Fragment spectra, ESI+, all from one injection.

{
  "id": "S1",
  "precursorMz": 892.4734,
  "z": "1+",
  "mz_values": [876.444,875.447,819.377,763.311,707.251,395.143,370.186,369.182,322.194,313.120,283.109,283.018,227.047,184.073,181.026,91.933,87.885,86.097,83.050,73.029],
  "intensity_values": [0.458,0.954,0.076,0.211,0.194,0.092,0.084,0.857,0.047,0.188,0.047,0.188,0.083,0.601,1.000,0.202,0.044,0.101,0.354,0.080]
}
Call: Mass differences fit NH3 to 875.447. Low-mass fragments fit 86.097 C5H12N+, 73.029 C3H5O2+. No confident formula. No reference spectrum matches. tR 7.2 min.

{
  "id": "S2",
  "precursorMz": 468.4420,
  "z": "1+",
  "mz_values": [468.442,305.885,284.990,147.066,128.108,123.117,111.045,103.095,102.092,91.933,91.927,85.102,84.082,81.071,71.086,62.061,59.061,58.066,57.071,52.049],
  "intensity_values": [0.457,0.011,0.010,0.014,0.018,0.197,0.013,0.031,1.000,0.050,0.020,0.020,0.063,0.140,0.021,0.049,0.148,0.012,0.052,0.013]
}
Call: Candidate ion formulas, none certain: C29H58NO3+ (score 0.75, explains 70%). The first would be C29H57NO3 as [M+H]+. Under C29H58NO3+: fragments: 123.117 C9H15+, 102.092 C5H12NO+, 84.082 C5H10N+, 81.071 C6H9+, 62.061 C2H8NO+, 57.071 C4H9+. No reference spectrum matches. tR 7.3 min.

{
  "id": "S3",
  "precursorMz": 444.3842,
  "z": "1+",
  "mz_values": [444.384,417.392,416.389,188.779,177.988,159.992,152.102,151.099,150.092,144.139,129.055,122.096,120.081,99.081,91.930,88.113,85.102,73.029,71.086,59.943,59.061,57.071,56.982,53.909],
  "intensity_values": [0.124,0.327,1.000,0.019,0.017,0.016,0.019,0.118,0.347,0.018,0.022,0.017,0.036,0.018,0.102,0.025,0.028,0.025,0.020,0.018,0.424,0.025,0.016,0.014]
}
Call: Mass differences fit CO to 416.389. Low-mass fragments fit 59.061 C2H7N2+. No confident formula. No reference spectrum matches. tR 7.5 min.

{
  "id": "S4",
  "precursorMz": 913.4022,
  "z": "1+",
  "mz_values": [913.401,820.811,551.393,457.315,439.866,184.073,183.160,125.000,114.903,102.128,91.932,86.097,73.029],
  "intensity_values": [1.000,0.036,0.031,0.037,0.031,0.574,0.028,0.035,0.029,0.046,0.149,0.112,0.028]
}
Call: Low-mass fragments fit 102.128 C6H16N+, 86.097 C5H12N+. No confident formula. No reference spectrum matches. tR 7.3 min.

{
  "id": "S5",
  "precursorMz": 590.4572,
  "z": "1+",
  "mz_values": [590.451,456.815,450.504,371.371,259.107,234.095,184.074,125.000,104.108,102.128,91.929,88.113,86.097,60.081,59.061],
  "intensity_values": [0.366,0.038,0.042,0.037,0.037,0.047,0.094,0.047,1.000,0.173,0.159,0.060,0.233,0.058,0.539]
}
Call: Probably LPC O-24:2, C32H64NO6P, as [M+H]+. (p = 0.79). tR 7.6 min.
Assigned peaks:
  60.081 C3H10N+
  86.097 C5H12N+
  88.113 C5H14N+
  102.128 C6H16N+
  104.108 C5H14NO+
  125.000 C2H6O4P+
  450.504 C31H64N+
  590.451 precursor

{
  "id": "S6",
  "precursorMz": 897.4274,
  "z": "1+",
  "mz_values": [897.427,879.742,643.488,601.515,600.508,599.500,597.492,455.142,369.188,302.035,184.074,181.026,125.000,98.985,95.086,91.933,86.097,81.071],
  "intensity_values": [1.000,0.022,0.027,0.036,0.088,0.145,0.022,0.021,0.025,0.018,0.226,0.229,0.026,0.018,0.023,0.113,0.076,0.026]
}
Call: Low-mass fragments fit 95.086 C7H11+, 86.097 C5H12N+, 81.071 C6H9+. No confident formula. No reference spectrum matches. tR 7.4 min.

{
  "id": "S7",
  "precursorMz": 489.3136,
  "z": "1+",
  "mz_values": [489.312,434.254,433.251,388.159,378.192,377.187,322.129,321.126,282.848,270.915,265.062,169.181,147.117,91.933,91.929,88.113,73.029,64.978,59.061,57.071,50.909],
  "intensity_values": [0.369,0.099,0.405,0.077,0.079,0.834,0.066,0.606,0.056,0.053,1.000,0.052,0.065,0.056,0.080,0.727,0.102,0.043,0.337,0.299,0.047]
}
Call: C29H46O4P+; most likely C29H45O4P as [M+H]+. No structure assigned. A better scan would help confirm this. (p = 0.89). tR 7.4 min.
Assigned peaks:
  57.071 C4H9+
  147.117 C11H15+
  265.062 C13H14O4P+
  321.126 C17H22O4P+
  377.187 C21H30O4P+
  433.251 C25H38O4P+ (loss of C4H8)
  489.312 precursor
Chance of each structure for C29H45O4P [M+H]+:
  bis(2,4-ditert-butylphenyl) methyl phosphate, COP(=O)(Oc1ccc(C(C)(C)C)cc1C(C)(C)C)Oc1ccc(C(C)(C)C)cc1C(C)(C)C 0.30
  Cc1cc(C(C)(C)C)c(OP(=O)(O)Oc2ccc(C(C)(C)C)cc2C(C)(C)C)c(C(C)(C)C)c1 (in silico) 0.07
  none of these 0.63

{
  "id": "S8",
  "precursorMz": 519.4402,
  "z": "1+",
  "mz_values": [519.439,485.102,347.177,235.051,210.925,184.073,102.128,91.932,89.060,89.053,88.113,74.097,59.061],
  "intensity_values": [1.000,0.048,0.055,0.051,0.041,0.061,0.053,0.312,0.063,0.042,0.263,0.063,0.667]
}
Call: The ion is C31H60NaO4+. Another ion of the same compound would help confirm this. Much of the strong signal is not assigned to this ion. tR 7.5 min.

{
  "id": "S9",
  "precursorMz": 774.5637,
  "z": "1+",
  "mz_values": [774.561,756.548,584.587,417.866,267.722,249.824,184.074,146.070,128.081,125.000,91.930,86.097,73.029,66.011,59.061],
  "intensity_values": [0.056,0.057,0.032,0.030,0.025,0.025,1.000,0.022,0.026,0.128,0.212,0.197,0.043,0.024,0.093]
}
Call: Probably PC 34:2;O, C42H80NO9P, as [M+H]+. (p = 0.87). tR 7.4 min.
Assigned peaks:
  73.029 C3H5O2+
  86.097 C5H12N+
  125.000 C2H6O4P+
  774.561 precursor

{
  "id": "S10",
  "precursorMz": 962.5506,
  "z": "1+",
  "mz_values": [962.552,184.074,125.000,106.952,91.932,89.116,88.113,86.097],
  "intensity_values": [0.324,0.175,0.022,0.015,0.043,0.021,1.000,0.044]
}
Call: Best ion formula, uncertain: C50H86KNO12P+. (p = 0.50). tR 7.4 min.
Assigned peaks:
  86.097 C5H12N+
  88.113 C5H14N+
  962.552 precursor

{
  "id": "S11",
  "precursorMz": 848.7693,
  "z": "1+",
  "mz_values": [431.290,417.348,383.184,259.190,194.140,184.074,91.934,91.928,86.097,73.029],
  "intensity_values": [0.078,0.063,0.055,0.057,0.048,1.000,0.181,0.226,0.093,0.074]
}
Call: Low-mass fragments fit 86.097 C5H12N+, 73.029 C3H5O2+. No confident formula. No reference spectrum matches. tR 7.3 min.

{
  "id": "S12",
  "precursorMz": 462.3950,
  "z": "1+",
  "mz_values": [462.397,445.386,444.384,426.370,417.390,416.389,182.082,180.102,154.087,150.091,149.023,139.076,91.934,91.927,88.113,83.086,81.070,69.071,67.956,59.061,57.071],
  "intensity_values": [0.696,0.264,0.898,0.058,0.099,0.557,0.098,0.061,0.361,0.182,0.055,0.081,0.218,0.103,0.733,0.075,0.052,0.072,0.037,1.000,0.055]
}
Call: The ion is C29H52NO3+. A better scan would help confirm this. (p = 0.92). tR 7.3 min.
Assigned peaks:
  57.071 C4H9+
  69.071 C5H9+
  81.070 C6H9+
  83.086 C6H11+
  88.113 C5H14N+
  139.076 C8H11O2+
  149.023 C8H5O3+
  150.091 C9H12NO+
  154.087 C8H12NO2+
  180.102 C10H14NO2+
  182.082 C9H12NO3+
  416.389 C28H50NO+ (loss of CH2O2)
  444.384 C29H50NO2+ (loss of H2O)
  462.397 precursor

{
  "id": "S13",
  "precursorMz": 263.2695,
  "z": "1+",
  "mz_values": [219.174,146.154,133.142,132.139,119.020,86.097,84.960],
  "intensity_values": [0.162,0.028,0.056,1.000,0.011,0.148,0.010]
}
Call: Best ion formula, uncertain: C14H35N2O2+. (p = 0.78). tR 7.5 min.
Assigned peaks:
  86.097 C5H12N+
  132.139 C7H18NO+

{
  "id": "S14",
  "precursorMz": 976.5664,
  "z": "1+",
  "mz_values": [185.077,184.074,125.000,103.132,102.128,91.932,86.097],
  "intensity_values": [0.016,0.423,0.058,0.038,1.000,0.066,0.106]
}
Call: Low-mass fragments fit 102.128 C6H16N+, 86.097 C5H12N+. No confident formula. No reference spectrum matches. tR 7.2 min.

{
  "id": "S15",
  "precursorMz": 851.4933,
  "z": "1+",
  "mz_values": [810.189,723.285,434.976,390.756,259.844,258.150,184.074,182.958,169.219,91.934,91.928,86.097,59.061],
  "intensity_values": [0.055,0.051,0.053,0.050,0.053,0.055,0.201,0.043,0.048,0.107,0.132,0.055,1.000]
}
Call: Low-mass fragments fit 86.097 C5H12N+, 59.061 C2H7N2+. No confident formula. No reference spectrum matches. tR 7.6 min.

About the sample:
Organism: Homo sapiens
MS platform: Q-Exactive
Study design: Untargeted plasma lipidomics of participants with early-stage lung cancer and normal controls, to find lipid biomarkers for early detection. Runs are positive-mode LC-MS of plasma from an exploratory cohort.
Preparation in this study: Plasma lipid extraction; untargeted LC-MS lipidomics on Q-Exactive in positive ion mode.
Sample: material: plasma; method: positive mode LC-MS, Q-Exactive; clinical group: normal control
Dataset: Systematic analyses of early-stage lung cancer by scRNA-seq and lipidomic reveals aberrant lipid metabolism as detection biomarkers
